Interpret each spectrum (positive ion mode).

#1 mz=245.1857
m (5-20%): 69.0698 [C5H9+]
vs (>50%): 86.0963 [C5H12N+]
Assignment: Tentatively H-Leu-Ile-OH, CCC(C)C(NC(=O)C(N)CC(C)C)C(=O)O or a related isomer (C12H24N2O3, [M+H]+). RT 198 s. Collision energy 50.

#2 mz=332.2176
m (5-20%): 74.0598 [C3H8NO+],173.1283 [C8H17N2O2+],187.1441 [C9H19N2O2+]
s (20-50%): 58.0650 [C3H8N+],86.0964 [C5H12N+],240.2683
vs (>50%): 91.0541 [C7H7+]
Assignment: Ion C15H30N3O5+, likely [M+H]+ of C15H29N3O5; structure open. A better scan would help confirm this. The spectrum may be mixed. RT 196 s. Collision energy 50.
Ranked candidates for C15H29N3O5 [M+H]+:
  Ile-Thr-Val, CCC(C)C(N)C(=O)NC(C(=O)NC(C(=O)O)C(C)C)C(C)O: 0.45
  Leu-Thr-Val, CC(C)CC(N)C(=O)NC(C(=O)NC(C(=O)O)C(C)C)C(C)O: 0.07
  other: 0.48

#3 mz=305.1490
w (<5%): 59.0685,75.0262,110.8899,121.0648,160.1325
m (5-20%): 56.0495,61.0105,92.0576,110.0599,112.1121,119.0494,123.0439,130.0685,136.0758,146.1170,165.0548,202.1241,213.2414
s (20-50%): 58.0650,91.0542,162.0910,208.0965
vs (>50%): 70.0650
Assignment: Candidate ion formulas, none certain: C16H21N2O4+ 0.75. The first would be C16H20N2O4 as [M+H]+. Assuming C16H21N2O4+: fragments: 208.0965 C11H14NO3+, 165.0548 C9H9O3+, 162.0910 C10H12NO+, 146.1170 C7H16NO2+, 136.0758 C8H10NO+, 123.0439 C7H7O2+, 121.0648 C8H9O+, 119.0494 C8H7O+, 112.1121 C7H14N+, 110.0599 C6H8NO+, 91.0542 C7H7+, 70.0650 C4H8N+, 58.0650 C3H8N+, 56.0495 C3H6N+. RT 196 s. Collision energy 50.

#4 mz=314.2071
m (5-20%): 72.0807 [C4H10N+],169.1335 [C9H17N2O+]
vs (>50%): 70.0650 [C4H8N+]
Assignment: Tentatively Pro-Val-Val, CC(C)C(NC(=O)C(NC(=O)C1CCCN1)C(C)C)C(=O)O or a related isomer (C15H27N3O4, [M+H]+). RT 196 s. Collision energy 50.
Ranked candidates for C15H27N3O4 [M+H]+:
  Pro-Val-Val, CC(C)C(NC(=O)C(NC(=O)C1CCCN1)C(C)C)C(=O)O: 0.67
  other: 0.33

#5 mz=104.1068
w (<5%): 58.0650 [C3H8N+ dimethyliminium],59.0728,61.0107
m (5-20%): 45.0334 [C2H5O+ (C3H9N lost)]
s (20-50%): 60.0807 [C3H10N+ protonated trimethylamine]
vs (>50%): 104.1069 [C5H14NO+ precursor]
Assignment: [M]+ of C5H14NO, probably Choline, C[N+](C)(C)CCO. Class: Organonitrogen compounds. RT 196 s. Collision energy 50.
Ranked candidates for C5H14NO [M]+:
  Choline, C[N+](C)(C)CCO: 0.89
  other: 0.11

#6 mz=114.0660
m (5-20%): 86.0711 [C3H8N3+ (CO lost)]
vs (>50%): 44.0494 [C2H6N+ (C2H2N2O lost)],114.0660 [C4H8N3O+ precursor]
Assignment: [M+H]+ of C4H7N3O, probably Creatinine, CN1CC(=O)NC1=N. RT 197 s. Collision energy 50.
Ranked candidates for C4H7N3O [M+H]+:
  Creatinine, CN1CC(=O)NC1=N: 0.71
  other: 0.29

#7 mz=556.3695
s (20-50%): 84.8696
vs (>50%): 70.0650 [C4H8N+],72.0807 [C4H10N+],86.0963 [C5H12N+]
Assignment: Tentative composition C27H50N5O7+. A better scan would help confirm this. RT 198 s. Collision energy 50.

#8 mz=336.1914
w (<5%): 103.0543 [C8H7+]
m (5-20%): 219.1480 [C13H19N2O+]
s (20-50%): 72.0807 [C4H10N+]
vs (>50%): 120.0806 [C8H10N+]
Assignment: Ion C17H26N3O4+, likely [M+H]+ of C17H25N3O4; structure open. RT 197 s. Collision energy 50.
Ranked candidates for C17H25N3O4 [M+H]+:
  Phe-Val-Ala, CC(NC(=O)C(NC(=O)C(N)Cc1ccccc1)C(C)C)C(=O)O: 0.30
  Val-Phe-Ala, CC(NC(=O)C(Cc1ccccc1)NC(=O)C(N)C(C)C)C(=O)O: 0.09
  Val-Ala-Phe, CC(NC(=O)C(N)C(C)C)C(=O)NC(Cc1ccccc1)C(=O)O: 0.04
  other: 0.57

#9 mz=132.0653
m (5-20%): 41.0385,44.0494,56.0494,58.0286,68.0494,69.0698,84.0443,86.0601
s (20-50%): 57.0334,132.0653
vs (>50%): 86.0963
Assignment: The ion is C5H10NO3+. The spectrum may be mixed. RT 195 s. Collision energy 50.

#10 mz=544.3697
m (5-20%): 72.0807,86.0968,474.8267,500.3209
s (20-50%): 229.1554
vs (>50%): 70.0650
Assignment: Small ions: 86.0968 C5H12N+, 72.0807 C4H10N+, 70.0650 C4H8N+. RT 198 s. Collision energy 50.

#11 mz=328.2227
w (<5%): 169.1339 [C9H17N2O+]
m (5-20%): 185.1647 [C10H21N2O+],229.1549 [C11H21N2O3+ (C5H9NO lost)]
s (20-50%): 72.0807 [C4H10N+],86.0963 [C5H12N+],116.0705 [C5H10NO2+]
vs (>50%): 70.0650 [C4H8N+]
Assignment: Tentatively Leu-Val-Pro, CC(C)CC(N)C(=O)NC(C(=O)N1CCCC1C(=O)O)C(C)C or a related isomer (C16H29N3O4, [M+H]+). RT 195 s. Collision energy 50.
Ranked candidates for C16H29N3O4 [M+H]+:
  Ile-Val-Pro, CCC(C)C(N)C(=O)NC(C(=O)N1CCCC1C(=O)O)C(C)C: 0.14
  Leu-Val-Pro, CC(C)CC(N)C(=O)NC(C(=O)N1CCCC1C(=O)O)C(C)C: 0.06
  Val-Ile-Pro, CCC(C)C(NC(=O)C(N)C(C)C)C(=O)N1CCCC1C(=O)O: 0.06
  other: 0.74

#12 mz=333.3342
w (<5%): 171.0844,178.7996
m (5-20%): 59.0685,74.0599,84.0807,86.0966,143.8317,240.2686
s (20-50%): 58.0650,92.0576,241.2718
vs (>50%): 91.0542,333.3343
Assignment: [M]+ of C23H42N; probably Benzyl-dimethyl-tetradecylammonium, CCCCCCCCCCCCCC[N+](C)(C)Cc1ccccc1 or a near isomer. Class: Benzene and substituted derivatives. What was isolated is the M+1 isotope of that ion. RT 197 s. Collision energy 50.

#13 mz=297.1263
m (5-20%): 56.0494 [C3H6N+],61.0104 [C2H5S+],103.0541 [C8H7+],104.0524 [C4H10NS+]
vs (>50%): 120.0806 [C8H10N+]
Assignment: [M+H]+ of C14H20N2O3S; probably H-Phe-Met-OH, CSCCC(NC(=O)C(N)Cc1ccccc1)C(=O)O or a near isomer. RT 198 s. Collision energy 50.
Ranked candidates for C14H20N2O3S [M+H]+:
  H-Phe-Met-OH, CSCCC(NC(=O)C(N)Cc1ccccc1)C(=O)O: 0.84
  other: 0.16

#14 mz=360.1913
w (<5%): 98.0597 [C5H8NO+]
m (5-20%): 72.0807 [C4H10N+],86.0963 [C5H12N+],263.1388 [C14H19N2O3+ (C5H7NO lost)]
vs (>50%): 70.0650 [C4H8N+]
Assignment: [M+H]+ of C19H25N3O4; probably Pro-Pro-Phe, O=C(O)C(Cc1ccccc1)NC(=O)C1CCCN1C(=O)C1CCCN1 or a near isomer. Class: Polypeptides. RT 197 s. Collision energy 50.
Ranked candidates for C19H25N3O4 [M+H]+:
  Pro-Pro-Phe, O=C(O)C(Cc1ccccc1)NC(=O)C1CCCN1C(=O)C1CCCN1: 0.73
  other: 0.27

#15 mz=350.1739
m (5-20%): 56.0495 [C3H6N+],86.0963 [C5H12N+]
s (20-50%): 101.0711 [C4H9N2O+],120.0809 [C8H10N+],128.1071 [C7H14NO+],138.0520
vs (>50%): 72.0806 [C4H10N+],74.0599 [C3H8NO+],173.1285 [C8H17N2O2+],253.1528
Assignment: Tentative composition C14H28N3O5S+. RT 196 s. Collision energy 50.
Ranked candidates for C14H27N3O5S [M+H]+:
  Thr-Val-Met, CSCCC(NC(=O)C(NC(=O)C(N)C(C)O)C(C)C)C(=O)O: 0.30
  other: 0.70

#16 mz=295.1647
w (<5%): 138.1026
m (5-20%): 86.0965 [C5H12N+],95.0606 [C5H7N2+],110.0716
s (20-50%): 91.0542 [C7H7+],119.0492 [C8H7O+]
vs (>50%): 136.0755 [C8H10NO+]
Assignment: Tentatively H-Tyr-Ile-OH, CCC(C)C(NC(=O)C(N)Cc1ccc(O)cc1)C(=O)O or a related isomer (C15H22N2O4, [M+H]+). RT 196 s. Collision energy 50.
Ranked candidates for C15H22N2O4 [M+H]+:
  H-Tyr-Ile-OH, CCC(C)C(NC(=O)C(N)Cc1ccc(O)cc1)C(=O)O: 0.26
  H-Tyr-Leu-OH, CC(C)CC(NC(=O)C(N)Cc1ccc(O)cc1)C(=O)O: 0.07
  other: 0.67

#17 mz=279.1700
w (<5%): 70.0650 [C4H8N+]
m (5-20%): 86.0963 [C5H12N+],103.0541 [C8H7+]
vs (>50%): 120.0807 [C8H10N+]
Assignment: Tentatively H-Phe-Leu-OH, CC(C)CC(NC(=O)C(N)Cc1ccccc1)C(=O)O or a related isomer (C15H22N2O3, [M+H]+). RT 197 s. Collision energy 50.

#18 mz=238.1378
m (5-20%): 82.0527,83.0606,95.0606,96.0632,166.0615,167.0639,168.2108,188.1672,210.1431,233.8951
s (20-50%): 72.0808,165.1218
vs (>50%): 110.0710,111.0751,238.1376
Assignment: Precursor loses CO to 210.1431. Small ions: 110.0710 C5H8N3+, 95.0606 C5H7N2+, 83.0606 C4H7N2+, 72.0808 C4H10N+. RT 195 s. Collision energy 50.

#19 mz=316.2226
m (5-20%): 55.0541 [C4H7+],171.1492 [C9H19N2O+]
s (20-50%): 86.0963 [C5H12N+]
vs (>50%): 72.0807 [C4H10N+]
Assignment: [M+H]+ of C15H29N3O4; probably CC(C)C(N)C(=O)NC(C(=O)NC(C(=O)O)C(C)C)C(C)C or a near isomer. RT 198 s. Collision energy 50.
Ranked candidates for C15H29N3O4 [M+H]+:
  CC(C)C(N)C(=O)NC(C(=O)NC(C(=O)O)C(C)C)C(C)C: 0.77
  other: 0.23

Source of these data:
Organism: Escherichia coli
Instrument: Thermo Orbitrap Exploris 240
Sample metadata: treatment: untreated growth control; material: culture supernatant; strain: clinical isolate; time: 4 h
Title: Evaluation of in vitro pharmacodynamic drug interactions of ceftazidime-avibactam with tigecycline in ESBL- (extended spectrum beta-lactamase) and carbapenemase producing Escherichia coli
